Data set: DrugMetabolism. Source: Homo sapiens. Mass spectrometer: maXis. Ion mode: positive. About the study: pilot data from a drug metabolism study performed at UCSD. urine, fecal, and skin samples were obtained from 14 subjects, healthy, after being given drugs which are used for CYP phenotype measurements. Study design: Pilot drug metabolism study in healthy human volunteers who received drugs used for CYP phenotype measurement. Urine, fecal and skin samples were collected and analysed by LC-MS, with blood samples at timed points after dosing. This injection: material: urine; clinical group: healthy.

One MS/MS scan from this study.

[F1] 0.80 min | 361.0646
105.020  4 | 130.043  5 | 142.071  6 | 149.019  4 | 163.072  35 | 170.046  6 C7H8NO4+ (loss of C7H6NNaO4) | 179.065  4 | 184.098  4 | 191.976  4 | 192.025  100 C7H7NNaO4+ (loss of C7H7NO4) | 193.037  13 C10H6N2NaO+ (loss of C4H8O7) | 216.051  4 | 235.948  4 | 282.874  4 | 321.951  5 | 337.024  3
-> [2M+Na]+ of C7H7NO4, probably N-(2-furoyl)glycine, O=C(O)CNC(=O)c1ccco1. This ion alone may not settle the call.
